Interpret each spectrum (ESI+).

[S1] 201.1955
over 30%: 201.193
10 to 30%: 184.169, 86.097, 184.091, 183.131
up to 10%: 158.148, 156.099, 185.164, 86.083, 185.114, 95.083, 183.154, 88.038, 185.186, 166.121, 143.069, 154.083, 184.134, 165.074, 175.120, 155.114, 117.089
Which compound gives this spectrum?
Losses from the precursor: NH3 to 184.169. Fragments with one fitting formula: 86.097 C5H12N+. Commonly read as 86.097 (leucine or isoleucine immonium), though other structures fit. RT 2.4 min.

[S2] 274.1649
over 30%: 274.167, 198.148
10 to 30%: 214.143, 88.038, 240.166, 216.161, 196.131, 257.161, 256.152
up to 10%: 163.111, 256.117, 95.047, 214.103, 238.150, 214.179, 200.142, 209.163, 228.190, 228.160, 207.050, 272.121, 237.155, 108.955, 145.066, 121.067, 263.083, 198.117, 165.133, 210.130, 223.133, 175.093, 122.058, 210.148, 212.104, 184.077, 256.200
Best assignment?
Tentative composition C13H24NO5+. A better scan would help confirm this. RT 2.4 min.

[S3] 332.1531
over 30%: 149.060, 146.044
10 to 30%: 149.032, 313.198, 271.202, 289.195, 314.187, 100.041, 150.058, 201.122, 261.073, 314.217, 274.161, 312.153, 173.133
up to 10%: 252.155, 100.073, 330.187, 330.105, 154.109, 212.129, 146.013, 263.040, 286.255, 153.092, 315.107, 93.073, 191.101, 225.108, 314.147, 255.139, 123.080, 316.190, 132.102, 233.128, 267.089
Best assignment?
Fragments with one fitting formula: 100.041 C4H6NO2+. RT 2.4 min.

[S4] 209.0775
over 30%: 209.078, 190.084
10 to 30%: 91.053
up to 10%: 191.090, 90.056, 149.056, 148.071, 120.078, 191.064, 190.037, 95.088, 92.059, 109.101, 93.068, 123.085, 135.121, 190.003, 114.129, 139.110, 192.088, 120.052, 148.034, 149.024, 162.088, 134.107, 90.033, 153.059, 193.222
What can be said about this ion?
Tentative composition C9H14NaO4+. A better scan would help confirm this. RT 2.4 min.

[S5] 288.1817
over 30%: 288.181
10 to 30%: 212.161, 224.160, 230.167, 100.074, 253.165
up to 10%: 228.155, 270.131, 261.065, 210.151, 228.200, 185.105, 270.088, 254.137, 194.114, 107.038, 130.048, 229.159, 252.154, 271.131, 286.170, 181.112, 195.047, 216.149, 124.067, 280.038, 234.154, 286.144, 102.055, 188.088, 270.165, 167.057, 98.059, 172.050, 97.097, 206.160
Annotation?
Tentative composition C14H26NO5+. A better scan would help confirm this. RT 2.4 min.

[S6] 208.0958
over 30%: 208.095 [C11H14NO3+ (precursor)], 190.086 [C11H12NO2+ (H2O lost)]
10 to 30%: 90.056 [C3H8NO2+], 91.054 [C7H7+ benzyl/tropylium], 191.090
up to 10%: 148.074, 120.080, 166.088, 92.059, 161.070, 149.082, 190.124
Which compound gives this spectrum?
[M+H]+ of C11H13NO3, probably phenylacetyl-beta-alanine, O=C(O)CCNC(=O)Cc1ccccc1. Class: Carboxylic acids and derivatives. RT 2.4 min.
Ranked candidates for C11H13NO3 [M+H]+: phenylacetyl-beta-alanine, O=C(O)CCNC(=O)Cc1ccccc1 77% | none of these 23%

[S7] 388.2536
over 30%: 371.228 [C16H35O9+ (NH3 lost)], 388.252 [C16H38NO9+ (precursor)]
10 to 30%: 372.217, 177.108, 372.239, 133.085 [C6H13O3+]
up to 10%: 221.136, 386.218, 386.153, 327.197, 178.122 [C11H16NO+], 270.179, 373.230, 386.245, 217.129, 372.087, 116.061, 236.130, 201.065, 189.130, 139.109, 324.185, 373.157, 146.044, 256.116, 386.048, 159.074, 182.111, 209.100, 369.114, 230.079, 371.125, 128.079, 285.075, 200.067, 231.141
Which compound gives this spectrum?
Tentative composition C16H38NO9+. Another ion of the same compound would help confirm this. RT 2.5 min.

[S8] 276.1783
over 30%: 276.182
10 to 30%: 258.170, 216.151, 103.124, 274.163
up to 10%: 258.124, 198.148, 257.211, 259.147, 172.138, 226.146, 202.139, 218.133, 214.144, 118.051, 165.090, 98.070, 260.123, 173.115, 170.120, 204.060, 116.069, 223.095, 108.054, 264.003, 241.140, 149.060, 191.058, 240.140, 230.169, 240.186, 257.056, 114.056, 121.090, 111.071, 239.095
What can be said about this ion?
Tentative composition C13H26NO5+. A better scan would help confirm this. RT 2.5 min.

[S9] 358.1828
over 30%: 172.060 [C7H10NO4+], 358.186 [C17H28NO7+ (precursor)]
10 to 30%: 163.075 [C10H11O2+], 312.179 [C16H26NO5+ (CH2O2 lost)], 173.058 [C11H9O2+]
up to 10%: 294.180, 312.152, 180.123 [C7H18NO4+], 142.081, 157.059, 284.167, 144.059, 313.157, 223.139, 171.063, 288.124, 306.112, 128.035, 356.169, 148.068, 200.125, 174.070, 275.176, 356.195, 191.083, 238.090, 264.159, 305.099, 222.129, 126.051, 341.128, 272.090, 159.089, 248.087, 170.087, 172.132
Identity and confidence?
Tentative composition C17H28NO7+. A better scan would help confirm this. RT 2.5 min.

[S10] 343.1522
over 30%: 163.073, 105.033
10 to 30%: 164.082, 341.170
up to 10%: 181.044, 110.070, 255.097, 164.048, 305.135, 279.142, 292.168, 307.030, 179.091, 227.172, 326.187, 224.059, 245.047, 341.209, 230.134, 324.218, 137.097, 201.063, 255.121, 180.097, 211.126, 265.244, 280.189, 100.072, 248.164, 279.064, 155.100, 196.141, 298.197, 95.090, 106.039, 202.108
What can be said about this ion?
The ion is C20H23O5+. Some main peaks are unassigned, so the spectrum may be mixed. RT 2.5 min.

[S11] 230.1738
over 30%: 230.174 [C12H24NO3+ (precursor)]
10 to 30%: 212.163 [C12H22NO2+ (H2O lost)]
up to 10%: 130.122 [C7H16NO+], 100.078, 101.059 [C5H9O2+], 213.165, 186.145, 168.139 [C10H18NO+ (C2H6O2 lost)], 211.096, 184.167, 99.045 [C5H7O2+], 193.118, 95.086 [C7H11+], 183.100, 129.114, 165.087, 195.157, 214.147, 194.160, 156.140 [C9H18NO+ (C3H6O2 lost)], 193.087, 170.118 [C9H16NO2+ (C3H8O lost)], 149.095 [C10H13O+ (C2H11NO2 lost)], 116.104, 187.086, 112.052, 145.107, 177.023, 186.044, 184.120, 99.084, 85.099, 189.045, 187.135 [C10H19O3+ (C2H5N lost)], 123.081 [C8H11O+], 139.116
Identity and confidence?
C12H24NO3+; most likely C12H23NO3 as [M+H]+. No structure assigned. RT 2.5 min.

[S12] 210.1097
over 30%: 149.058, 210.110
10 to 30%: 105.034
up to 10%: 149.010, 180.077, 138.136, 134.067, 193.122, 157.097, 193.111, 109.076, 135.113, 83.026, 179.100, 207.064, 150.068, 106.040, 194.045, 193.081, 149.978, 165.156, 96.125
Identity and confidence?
The ion is C11H16NO3+. A better scan would help confirm this. RT 2.6 min.

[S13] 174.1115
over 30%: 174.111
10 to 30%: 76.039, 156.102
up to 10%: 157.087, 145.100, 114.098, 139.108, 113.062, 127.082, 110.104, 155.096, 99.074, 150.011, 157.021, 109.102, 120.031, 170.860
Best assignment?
C8H16NO3+; most likely C8H15NO3 as [M+H]+. No structure assigned. RT 2.6 min.

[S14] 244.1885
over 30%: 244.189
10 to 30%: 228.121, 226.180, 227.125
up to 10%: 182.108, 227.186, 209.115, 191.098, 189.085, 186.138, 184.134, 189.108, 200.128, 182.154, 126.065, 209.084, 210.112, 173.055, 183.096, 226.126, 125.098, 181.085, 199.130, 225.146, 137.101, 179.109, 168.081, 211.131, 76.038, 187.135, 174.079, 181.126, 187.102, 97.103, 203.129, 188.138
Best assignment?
Losses from the precursor: H2O to 226.180, C2H7N to 199.130. Fragments with one fitting formula: 97.103 C7H13+, 76.038 C2H6NO2+. RT 2.6 min.

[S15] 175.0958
over 30%: 175.096 [C8H15O4+ (precursor)], 157.084 [C8H13O3+ (H2O lost)]
up to 10%: 156.097, 111.080 [C7H11O+ (CH2O2 + H2O lost)], 83.081, 114.090, 129.090 [C7H13O2+ (CH2O2 lost)], 158.084, 157.049, 159.105, 115.117, 158.102, 139.074 [C8H11O2+ (2 H2O lost)], 131.104, 156.045, 95.076, 114.126, 134.109, 118.061, 112.077, 130.060, 128.075, 114.147
What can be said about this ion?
C8H15O4+; most likely C8H14O4 as [M+H]+. No structure assigned. RT 2.7 min.
Ranked candidates for C8H14O4 [M+H]+: Suberic acid, O=C(O)CCCCCCC(=O)O 30% | none of these 70%

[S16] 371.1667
over 30%: 197.078 [C8H14NaO4+], 196.093
10 to 30%: 369.201, 198.084
up to 10%: 369.145, 195.101, 351.194, 256.195, 195.054, 369.109, 354.179, 326.188, 172.121, 249.067, 302.137, 355.184, 199.095, 169.050, 303.068, 123.062, 196.036, 352.168, 147.078, 193.081, 186.078, 222.020, 95.061, 158.068, 255.164, 242.126, 148.058, 242.112, 191.107, 187.082, 353.203, 112.110
Annotation?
Tentative composition C16H28NaO8+. Another ion of the same compound would help confirm this. RT 2.7 min.

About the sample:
Sample origin: Homo sapiens
MS platform: maXis
Clinical group: deceased
Method: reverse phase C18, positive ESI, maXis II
Extract: 80% methanol
Material: skin swab
Treatment: decomposition of donor body outdoors
Data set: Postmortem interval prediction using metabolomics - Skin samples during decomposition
